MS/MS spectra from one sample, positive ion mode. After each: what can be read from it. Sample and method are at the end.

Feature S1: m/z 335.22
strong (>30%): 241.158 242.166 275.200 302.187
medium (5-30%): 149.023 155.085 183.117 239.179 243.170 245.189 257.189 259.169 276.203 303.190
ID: Formula: undetermined. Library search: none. Eluted at 34.0 min.

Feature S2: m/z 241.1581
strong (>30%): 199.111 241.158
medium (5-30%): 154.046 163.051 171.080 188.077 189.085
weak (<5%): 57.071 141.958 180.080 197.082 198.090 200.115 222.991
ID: Formula: undetermined. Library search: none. Eluted at 34.1 min.

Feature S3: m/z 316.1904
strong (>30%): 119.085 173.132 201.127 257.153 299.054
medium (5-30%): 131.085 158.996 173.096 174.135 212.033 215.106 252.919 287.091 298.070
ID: Small ions: 173.132 C13H17+, 131.085 C10H11+, 119.085 C9H11+. Formula: undetermined. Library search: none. Eluted at 33.9 min.

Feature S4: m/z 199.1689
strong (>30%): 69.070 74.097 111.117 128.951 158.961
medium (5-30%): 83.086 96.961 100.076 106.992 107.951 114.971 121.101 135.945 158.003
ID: Small ions: 111.117 C8H15+. Formula: undetermined. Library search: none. Eluted at 33.9 min.

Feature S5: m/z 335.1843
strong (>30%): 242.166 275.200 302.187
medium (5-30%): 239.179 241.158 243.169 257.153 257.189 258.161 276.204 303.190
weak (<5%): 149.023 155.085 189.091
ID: Reads as calcium adduct ion (CaC17H31N2S+). (p = 0.51). Eluted at 34.1 min.

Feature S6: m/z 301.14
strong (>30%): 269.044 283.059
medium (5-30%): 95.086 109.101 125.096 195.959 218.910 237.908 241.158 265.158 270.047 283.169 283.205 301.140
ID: Small ions: 125.096 C8H13O+, 109.101 C8H13+, 95.086 C7H11+. Formula: undetermined. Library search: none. Eluted at 33.9 min.

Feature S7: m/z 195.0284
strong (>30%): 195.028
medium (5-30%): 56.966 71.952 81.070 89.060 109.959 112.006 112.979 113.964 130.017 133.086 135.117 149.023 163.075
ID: Formula: undetermined. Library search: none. Eluted at 34.0 min.

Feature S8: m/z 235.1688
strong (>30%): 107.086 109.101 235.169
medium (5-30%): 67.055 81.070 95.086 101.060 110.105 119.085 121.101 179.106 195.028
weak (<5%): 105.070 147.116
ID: Small ions: 119.085 C9H11+, 109.101 C8H13+, 107.086 C8H11+, 101.060 C5H9O2+, 95.086 C7H11+. Formula: undetermined. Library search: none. Eluted at 33.9 min.

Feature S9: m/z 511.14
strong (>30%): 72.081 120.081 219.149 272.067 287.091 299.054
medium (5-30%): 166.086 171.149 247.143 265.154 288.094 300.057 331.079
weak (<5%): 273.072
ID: Small ions: 171.149 C9H19N2O+, 120.081 C8H10N+. Formula: undetermined. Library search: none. Eluted at 33.9 min.

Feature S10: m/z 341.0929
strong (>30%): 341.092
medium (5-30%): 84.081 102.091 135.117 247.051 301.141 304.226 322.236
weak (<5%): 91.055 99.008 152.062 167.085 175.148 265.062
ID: Small ions: 135.117 C10H15+, 102.091 C5H12NO+, 99.008 C4H3O3+, 91.055 C7H7+. Formula: undetermined. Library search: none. Eluted at 34.1 min.

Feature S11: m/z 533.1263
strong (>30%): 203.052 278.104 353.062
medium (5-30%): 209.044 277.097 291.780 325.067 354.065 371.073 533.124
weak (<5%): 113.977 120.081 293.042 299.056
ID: Formula: undetermined. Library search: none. Eluted at 34.3 min.

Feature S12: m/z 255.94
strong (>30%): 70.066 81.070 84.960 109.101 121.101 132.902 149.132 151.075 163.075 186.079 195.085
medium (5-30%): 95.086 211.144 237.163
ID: Formula: undetermined. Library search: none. Eluted at 34.0 min.

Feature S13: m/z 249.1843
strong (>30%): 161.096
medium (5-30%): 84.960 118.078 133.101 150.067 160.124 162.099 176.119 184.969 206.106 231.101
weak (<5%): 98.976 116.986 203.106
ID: Small ions: 161.096 C11H13O+, 133.101 C10H13+. Formula: undetermined. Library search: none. Eluted at 34.1 min.

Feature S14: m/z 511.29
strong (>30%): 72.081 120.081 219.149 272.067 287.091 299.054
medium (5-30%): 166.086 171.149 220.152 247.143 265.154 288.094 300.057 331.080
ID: Small ions: 171.149 C9H19N2O+, 120.081 C8H10N+. Formula: undetermined. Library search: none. Eluted at 34.0 min.

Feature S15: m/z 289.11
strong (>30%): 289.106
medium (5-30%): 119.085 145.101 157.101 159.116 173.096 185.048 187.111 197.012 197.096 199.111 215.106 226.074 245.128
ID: Small ions: 173.096 C12H13O+, 159.116 C12H15+, 157.101 C12H13+, 145.101 C11H13+, 119.085 C9H11+. Formula: undetermined. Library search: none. Eluted at 34.2 min.

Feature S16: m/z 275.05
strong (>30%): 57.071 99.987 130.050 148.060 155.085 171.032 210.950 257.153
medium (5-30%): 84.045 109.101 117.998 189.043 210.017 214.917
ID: Small ions: 155.085 C12H11+, 148.060 C5H10NO4+, 130.050 C5H8NO3+. Formula: undetermined. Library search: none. Eluted at 33.9 min.

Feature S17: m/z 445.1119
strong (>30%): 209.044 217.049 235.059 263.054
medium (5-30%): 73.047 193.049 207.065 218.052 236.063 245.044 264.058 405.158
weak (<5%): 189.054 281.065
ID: Formula: undetermined. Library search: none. Eluted at 34.0 min.

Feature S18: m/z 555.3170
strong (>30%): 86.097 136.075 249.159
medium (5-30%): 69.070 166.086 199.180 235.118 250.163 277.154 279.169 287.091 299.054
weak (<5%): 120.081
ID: Small ions: 136.075 C8H10NO+, 86.097 C5H12N+. Formula: undetermined. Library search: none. Eluted at 34.0 min.

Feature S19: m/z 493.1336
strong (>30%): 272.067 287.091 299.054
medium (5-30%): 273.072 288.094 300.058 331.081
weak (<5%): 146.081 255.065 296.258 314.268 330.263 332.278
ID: Formula: undetermined. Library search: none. Eluted at 33.9 min.

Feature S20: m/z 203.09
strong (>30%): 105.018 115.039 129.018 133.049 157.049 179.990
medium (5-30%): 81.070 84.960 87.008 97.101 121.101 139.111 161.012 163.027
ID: Small ions: 157.049 C7H9O4+, 133.049 C5H9O4+, 129.018 C5H5O4+, 115.039 C5H7O3+, 105.018 C3H5O4+, 97.101 C7H13+, 87.008 C3H3O3+. Formula: undetermined. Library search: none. Eluted at 34.0 min.

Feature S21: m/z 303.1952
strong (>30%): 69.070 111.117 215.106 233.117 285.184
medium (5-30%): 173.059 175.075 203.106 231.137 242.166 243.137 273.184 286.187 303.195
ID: Small ions: 111.117 C8H15+. Formula: undetermined. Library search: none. Eluted at 34.1 min.

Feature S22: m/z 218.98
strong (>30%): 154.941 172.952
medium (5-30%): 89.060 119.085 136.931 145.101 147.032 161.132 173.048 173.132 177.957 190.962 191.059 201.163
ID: Formula: undetermined. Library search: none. Eluted at 33.9 min.

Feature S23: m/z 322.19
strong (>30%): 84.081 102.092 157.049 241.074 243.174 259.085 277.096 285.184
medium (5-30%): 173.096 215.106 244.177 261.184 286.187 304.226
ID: Small ions: 173.096 C12H13O+, 102.092 C5H12NO+. Formula: undetermined. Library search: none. Eluted at 34.2 min.

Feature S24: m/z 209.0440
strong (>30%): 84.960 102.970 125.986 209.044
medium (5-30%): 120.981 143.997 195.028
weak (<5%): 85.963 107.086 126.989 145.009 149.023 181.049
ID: Likely inorganic or metal-containing ion. (p = 0.80). Eluted at 34.0 min.

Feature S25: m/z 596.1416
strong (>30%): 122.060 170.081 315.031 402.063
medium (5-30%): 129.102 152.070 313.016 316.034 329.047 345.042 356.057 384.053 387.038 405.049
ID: Small ions: 170.081 C8H12NO3+, 152.070 C8H10NO2+, 129.102 C6H13N2O+, 122.060 C7H8NO+. Formula: undetermined. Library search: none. Eluted at 34.0 min.

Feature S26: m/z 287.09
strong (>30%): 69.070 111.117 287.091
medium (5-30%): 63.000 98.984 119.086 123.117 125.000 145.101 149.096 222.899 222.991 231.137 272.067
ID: Small ions: 149.096 C10H13O+, 145.101 C11H13+, 119.086 C9H11+. Formula: undetermined. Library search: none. Eluted at 34.0 min.

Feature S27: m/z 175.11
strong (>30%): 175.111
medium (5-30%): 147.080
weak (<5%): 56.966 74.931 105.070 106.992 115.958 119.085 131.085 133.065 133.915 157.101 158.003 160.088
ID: Small ions: 157.101 C12H13+, 131.085 C10H11+, 119.085 C9H11+, 105.070 C8H9+. Formula: undetermined. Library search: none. Eluted at 34.0 min.

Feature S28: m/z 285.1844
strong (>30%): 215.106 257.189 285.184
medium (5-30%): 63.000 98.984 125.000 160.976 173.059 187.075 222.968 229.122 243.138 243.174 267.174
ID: Formula: undetermined. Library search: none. Eluted at 33.9 min.

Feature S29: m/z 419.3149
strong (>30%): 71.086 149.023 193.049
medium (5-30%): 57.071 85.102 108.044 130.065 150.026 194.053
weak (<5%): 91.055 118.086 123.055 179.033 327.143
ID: Small ions: 130.065 C9H8N+, 108.044 C6H6NO+, 85.102 C6H13+. Formula: undetermined. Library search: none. Eluted at 34.1 min.

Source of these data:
Organism: Aspergillus wentii
Mass spectrometer: Q Exactive
Study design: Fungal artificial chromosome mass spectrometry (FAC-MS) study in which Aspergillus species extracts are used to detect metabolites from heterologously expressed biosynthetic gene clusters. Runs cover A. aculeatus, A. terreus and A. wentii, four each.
Title: FAC-MS A terreus
Keywords: FAC-MS
Repository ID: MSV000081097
